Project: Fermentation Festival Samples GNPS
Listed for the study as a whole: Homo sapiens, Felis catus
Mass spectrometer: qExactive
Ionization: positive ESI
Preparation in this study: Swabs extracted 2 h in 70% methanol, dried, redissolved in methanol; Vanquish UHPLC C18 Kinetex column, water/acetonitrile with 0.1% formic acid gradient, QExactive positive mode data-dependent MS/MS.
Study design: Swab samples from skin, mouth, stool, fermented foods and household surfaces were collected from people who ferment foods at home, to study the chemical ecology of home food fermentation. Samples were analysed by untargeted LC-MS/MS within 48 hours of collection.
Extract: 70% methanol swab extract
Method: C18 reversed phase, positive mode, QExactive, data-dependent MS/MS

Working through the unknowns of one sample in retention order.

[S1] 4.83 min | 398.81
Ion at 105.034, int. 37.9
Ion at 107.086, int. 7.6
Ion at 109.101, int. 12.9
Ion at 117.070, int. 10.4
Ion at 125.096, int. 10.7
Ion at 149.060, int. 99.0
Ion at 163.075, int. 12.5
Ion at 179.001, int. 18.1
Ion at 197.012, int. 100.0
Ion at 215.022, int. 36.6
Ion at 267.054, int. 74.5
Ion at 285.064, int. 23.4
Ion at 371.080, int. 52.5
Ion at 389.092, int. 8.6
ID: Small ions: 125.096 C8H13O+, 117.070 C9H9+, 109.101 C8H13+, 107.086 C8H11+.

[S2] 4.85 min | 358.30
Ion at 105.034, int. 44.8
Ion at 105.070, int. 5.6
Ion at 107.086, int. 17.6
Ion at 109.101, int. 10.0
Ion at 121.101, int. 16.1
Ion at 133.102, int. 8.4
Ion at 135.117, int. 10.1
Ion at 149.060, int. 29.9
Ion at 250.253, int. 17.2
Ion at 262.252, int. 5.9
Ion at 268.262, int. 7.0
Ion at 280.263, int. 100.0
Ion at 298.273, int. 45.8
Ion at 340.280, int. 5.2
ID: Small ions: 135.117 C10H15+, 133.102 C10H13+, 109.101 C8H13+, 107.086 C8H11+, 105.070 C8H9+.

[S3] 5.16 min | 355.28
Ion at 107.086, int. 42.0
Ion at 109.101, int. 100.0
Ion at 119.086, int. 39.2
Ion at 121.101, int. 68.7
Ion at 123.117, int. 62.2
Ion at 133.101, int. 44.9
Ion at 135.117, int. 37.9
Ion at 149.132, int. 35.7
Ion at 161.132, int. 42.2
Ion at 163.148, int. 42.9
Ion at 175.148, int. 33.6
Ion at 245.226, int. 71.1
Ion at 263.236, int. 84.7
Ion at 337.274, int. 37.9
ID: Small ions: 149.132 C11H17+, 135.117 C10H15+, 133.101 C10H13+, 123.117 C9H15+, 119.086 C9H11+, 109.101 C8H13+, 107.086 C8H11+.

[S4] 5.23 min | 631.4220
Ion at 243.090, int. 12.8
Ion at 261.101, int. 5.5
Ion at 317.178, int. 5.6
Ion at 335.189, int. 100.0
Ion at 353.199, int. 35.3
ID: Not annotated.

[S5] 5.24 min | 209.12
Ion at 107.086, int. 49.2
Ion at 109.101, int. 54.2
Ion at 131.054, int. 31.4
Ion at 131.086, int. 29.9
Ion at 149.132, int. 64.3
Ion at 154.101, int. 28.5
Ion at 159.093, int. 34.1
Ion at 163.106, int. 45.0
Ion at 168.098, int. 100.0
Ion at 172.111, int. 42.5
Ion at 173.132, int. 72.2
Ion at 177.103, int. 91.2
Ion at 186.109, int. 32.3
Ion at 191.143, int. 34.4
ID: Unknown.

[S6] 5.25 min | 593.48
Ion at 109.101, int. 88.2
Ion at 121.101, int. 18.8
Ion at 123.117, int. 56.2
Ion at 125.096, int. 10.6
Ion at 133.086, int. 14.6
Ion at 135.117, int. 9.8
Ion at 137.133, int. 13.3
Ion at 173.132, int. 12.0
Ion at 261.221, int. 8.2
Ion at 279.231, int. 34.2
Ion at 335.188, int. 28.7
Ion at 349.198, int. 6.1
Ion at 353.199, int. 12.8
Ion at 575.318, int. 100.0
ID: Small ions: 173.132 C13H17+, 137.133 C10H17+, 135.117 C10H15+, 133.086 C6H13O3+, 125.096 C8H13O+, 123.117 C9H15+, 109.101 C8H13+.

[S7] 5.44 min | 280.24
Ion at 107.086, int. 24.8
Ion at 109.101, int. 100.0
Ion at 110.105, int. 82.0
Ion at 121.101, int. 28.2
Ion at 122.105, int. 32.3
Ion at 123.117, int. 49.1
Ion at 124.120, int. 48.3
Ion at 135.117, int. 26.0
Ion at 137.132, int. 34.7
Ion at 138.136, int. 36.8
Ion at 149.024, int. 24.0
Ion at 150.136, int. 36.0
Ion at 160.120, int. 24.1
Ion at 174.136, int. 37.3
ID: Small ions: 137.132 C10H17+, 135.117 C10H15+, 123.117 C9H15+, 109.101 C8H13+, 107.086 C8H11+.

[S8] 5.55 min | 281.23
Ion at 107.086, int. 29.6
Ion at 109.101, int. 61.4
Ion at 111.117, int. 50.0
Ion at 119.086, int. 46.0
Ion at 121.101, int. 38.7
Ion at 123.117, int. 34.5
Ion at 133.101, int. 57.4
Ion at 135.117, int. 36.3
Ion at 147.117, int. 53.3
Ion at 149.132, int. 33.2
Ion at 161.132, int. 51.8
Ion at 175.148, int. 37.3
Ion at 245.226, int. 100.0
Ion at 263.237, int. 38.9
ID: Small ions: 149.132 C11H17+, 135.117 C10H15+, 123.117 C9H15+, 111.117 C8H15+, 109.101 C8H13+, 107.086 C8H11+.

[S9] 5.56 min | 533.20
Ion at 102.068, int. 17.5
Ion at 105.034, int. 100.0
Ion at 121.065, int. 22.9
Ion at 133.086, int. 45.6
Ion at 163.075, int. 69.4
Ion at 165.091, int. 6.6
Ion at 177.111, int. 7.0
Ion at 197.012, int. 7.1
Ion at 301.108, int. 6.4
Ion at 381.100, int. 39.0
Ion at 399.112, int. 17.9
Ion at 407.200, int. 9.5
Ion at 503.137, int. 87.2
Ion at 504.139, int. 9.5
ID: Small ions: 133.086 C6H13O3+, 121.065 C8H9O+. Possible markers: 133.086 (polyethylene glycol unit).

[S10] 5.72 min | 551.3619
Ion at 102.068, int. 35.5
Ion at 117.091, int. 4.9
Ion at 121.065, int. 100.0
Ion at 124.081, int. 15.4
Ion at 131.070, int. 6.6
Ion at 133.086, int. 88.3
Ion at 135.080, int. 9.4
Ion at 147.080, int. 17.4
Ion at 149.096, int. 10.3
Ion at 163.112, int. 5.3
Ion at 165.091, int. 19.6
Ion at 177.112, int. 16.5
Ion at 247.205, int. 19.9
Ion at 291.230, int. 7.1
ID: Small ions: 163.112 C11H15O+, 149.096 C10H13O+, 135.080 C9H11O+, 133.086 C6H13O3+, 121.065 C8H9O+. Possible markers: 133.086 (polyethylene glycol unit).

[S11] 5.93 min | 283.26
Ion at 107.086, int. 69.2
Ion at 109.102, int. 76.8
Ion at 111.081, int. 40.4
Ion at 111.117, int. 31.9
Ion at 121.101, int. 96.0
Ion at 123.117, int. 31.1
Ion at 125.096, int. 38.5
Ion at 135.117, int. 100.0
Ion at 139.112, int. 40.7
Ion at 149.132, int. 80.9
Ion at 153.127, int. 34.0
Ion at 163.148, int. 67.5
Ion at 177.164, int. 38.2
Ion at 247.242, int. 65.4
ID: No annotation.

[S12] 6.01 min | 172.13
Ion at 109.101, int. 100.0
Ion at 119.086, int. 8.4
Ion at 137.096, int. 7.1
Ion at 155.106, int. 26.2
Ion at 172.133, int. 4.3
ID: Unassigned.

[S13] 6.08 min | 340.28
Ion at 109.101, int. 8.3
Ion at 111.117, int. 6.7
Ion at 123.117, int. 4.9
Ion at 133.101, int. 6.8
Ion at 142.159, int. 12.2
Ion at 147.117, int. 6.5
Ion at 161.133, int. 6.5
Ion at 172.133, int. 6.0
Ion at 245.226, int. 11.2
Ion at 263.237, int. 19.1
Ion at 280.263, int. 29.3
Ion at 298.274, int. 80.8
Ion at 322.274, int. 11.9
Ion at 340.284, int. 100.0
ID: Small ions: 133.101 C10H13+, 123.117 C9H15+, 111.117 C8H15+, 109.101 C8H13+.

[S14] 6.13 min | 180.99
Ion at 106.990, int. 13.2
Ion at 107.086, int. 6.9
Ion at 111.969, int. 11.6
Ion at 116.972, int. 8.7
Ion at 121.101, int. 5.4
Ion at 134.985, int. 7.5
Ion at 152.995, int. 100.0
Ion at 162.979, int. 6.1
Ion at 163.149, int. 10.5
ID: Not annotated.

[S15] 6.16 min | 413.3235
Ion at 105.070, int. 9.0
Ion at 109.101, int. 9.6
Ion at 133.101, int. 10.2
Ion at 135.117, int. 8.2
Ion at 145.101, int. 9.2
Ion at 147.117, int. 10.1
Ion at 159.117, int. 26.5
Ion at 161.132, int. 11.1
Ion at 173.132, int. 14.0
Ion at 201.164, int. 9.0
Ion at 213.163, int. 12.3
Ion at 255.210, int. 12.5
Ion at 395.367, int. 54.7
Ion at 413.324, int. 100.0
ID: Small ions: 173.132 C13H17+, 161.132 C12H17+, 159.117 C12H15+, 147.117 C11H15+, 145.101 C11H13+, 135.117 C10H15+, 133.101 C10H13+, 109.101 C8H13+, 105.070 C8H9+.

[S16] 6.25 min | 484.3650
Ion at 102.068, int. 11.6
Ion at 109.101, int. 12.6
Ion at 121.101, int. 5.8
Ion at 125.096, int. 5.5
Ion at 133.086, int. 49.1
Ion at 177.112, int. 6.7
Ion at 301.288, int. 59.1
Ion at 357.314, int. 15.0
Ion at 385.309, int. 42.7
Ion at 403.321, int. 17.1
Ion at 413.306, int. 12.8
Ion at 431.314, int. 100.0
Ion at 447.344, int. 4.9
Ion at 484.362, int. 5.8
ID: Small ions: 133.086 C6H13O3+, 125.096 C8H13O+, 109.101 C8H13+. Possible markers: 133.086 (polyethylene glycol unit).

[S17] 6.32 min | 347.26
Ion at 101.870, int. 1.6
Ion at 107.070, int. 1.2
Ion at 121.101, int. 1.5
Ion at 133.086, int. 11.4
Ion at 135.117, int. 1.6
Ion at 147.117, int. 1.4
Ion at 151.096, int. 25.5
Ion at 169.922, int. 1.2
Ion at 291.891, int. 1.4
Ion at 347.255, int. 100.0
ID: Small ions: 147.117 C11H15+, 135.117 C10H15+, 133.086 C6H13O3+. Possible markers: 133.086 (polyethylene glycol unit).

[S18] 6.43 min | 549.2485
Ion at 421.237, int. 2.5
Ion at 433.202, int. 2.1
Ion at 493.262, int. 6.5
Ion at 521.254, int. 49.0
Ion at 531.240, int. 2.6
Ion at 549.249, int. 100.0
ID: Unassigned.

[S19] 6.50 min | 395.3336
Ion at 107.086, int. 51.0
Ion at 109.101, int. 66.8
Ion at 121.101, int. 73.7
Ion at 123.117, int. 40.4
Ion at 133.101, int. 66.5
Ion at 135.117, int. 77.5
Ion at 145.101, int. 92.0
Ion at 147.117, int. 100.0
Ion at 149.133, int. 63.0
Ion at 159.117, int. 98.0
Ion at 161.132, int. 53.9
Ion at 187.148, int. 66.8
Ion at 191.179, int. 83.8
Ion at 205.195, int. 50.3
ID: Small ions: 161.132 C12H17+, 159.117 C12H15+, 149.133 C11H17+, 147.117 C11H15+, 145.101 C11H13+, 135.117 C10H15+, 133.101 C10H13+, 123.117 C9H15+, 109.101 C8H13+, 107.086 C8H11+.

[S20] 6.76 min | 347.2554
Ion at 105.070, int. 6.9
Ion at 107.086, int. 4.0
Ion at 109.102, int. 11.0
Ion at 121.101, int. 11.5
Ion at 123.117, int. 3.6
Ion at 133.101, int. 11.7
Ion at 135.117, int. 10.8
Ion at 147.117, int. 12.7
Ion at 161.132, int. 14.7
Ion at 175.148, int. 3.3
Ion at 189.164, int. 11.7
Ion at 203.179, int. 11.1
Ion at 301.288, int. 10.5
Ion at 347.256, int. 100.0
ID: Small ions: 147.117 C11H15+, 135.117 C10H15+, 133.101 C10H13+, 123.117 C9H15+, 109.102 C8H13+, 107.086 C8H11+, 105.070 C8H9+.

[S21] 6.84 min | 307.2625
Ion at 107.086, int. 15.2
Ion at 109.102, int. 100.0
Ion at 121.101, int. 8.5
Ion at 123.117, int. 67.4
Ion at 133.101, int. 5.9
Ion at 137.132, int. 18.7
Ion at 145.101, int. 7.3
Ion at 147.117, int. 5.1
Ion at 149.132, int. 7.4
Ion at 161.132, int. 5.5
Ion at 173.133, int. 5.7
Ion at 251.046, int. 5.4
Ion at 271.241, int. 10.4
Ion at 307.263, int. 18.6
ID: Small ions: 161.132 C12H17+, 149.132 C11H17+, 147.117 C11H15+, 137.132 C10H17+, 133.101 C10H13+, 123.117 C9H15+, 109.102 C8H13+, 107.086 C8H11+.

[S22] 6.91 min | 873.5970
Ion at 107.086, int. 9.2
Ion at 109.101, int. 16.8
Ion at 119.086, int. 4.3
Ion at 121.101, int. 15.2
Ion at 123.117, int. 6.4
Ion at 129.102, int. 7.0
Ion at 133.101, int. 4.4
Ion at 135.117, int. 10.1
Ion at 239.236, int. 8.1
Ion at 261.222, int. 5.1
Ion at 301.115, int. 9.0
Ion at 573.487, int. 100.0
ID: Small ions: 135.117 C10H15+, 129.102 C6H13N2O+, 123.117 C9H15+, 109.101 C8H13+, 107.086 C8H11+.

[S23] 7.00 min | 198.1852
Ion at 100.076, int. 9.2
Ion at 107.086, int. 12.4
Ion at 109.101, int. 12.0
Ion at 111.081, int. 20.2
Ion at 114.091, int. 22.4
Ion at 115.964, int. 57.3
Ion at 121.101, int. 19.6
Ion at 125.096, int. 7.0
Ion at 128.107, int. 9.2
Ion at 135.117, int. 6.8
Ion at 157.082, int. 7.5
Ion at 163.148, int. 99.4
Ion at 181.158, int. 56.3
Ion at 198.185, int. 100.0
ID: Small ions: 128.107 C7H14NO+, 125.096 C8H13O+, 114.091 C6H12NO+, 111.081 C7H11O+, 109.101 C8H13+, 100.076 C5H10NO+.

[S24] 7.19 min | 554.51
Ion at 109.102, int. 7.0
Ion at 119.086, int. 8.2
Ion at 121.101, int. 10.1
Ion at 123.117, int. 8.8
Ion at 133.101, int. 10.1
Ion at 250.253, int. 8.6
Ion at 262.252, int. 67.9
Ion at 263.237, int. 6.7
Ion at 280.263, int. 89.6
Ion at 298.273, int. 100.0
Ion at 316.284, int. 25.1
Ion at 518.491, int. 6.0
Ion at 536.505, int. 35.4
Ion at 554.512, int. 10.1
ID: Small ions: 133.101 C10H13+, 123.117 C9H15+, 119.086 C9H11+, 109.102 C8H13+.

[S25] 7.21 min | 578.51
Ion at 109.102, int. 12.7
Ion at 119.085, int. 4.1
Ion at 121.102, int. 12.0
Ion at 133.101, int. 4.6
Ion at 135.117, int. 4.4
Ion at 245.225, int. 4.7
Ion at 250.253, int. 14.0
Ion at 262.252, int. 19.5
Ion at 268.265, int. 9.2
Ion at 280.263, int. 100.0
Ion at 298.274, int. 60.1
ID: Small ions: 109.102 C8H13+.

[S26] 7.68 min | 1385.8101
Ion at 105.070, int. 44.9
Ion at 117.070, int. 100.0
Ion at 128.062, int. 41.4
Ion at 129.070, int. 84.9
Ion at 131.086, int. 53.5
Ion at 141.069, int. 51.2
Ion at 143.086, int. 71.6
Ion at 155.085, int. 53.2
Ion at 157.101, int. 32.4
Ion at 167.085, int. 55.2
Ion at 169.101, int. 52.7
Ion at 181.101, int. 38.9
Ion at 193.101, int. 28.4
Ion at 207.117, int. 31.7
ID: Small ions: 169.101 C13H13+, 157.101 C12H13+, 155.085 C12H11+, 143.086 C11H11+, 141.069 C11H9+, 131.086 C10H11+, 129.070 C10H9+, 117.070 C9H9+, 105.070 C8H9+.

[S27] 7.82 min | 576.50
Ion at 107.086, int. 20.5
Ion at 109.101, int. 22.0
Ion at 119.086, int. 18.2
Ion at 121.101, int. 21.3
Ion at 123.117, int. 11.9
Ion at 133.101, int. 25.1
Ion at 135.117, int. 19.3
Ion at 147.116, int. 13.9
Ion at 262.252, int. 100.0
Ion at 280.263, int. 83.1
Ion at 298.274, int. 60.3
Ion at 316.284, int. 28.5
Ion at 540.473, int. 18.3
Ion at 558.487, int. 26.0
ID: Small ions: 147.116 C11H15+, 135.117 C10H15+, 133.101 C10H13+, 123.117 C9H15+, 119.086 C9H11+, 109.101 C8H13+, 107.086 C8H11+.

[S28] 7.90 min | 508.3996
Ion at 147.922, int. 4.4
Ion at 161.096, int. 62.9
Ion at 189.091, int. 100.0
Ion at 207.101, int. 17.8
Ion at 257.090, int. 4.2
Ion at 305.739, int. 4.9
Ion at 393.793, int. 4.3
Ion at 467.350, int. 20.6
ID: Unassigned.

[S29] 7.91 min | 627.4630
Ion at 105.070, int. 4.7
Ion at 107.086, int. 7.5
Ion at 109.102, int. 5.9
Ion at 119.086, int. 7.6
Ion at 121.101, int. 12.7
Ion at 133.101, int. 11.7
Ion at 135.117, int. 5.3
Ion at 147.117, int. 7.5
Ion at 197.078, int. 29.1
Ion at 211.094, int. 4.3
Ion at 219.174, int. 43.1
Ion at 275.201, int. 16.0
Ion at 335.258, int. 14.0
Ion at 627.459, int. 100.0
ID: Small ions: 147.117 C11H15+, 135.117 C10H15+, 133.101 C10H13+, 119.086 C9H11+, 109.102 C8H13+, 107.086 C8H11+, 105.070 C8H9+.
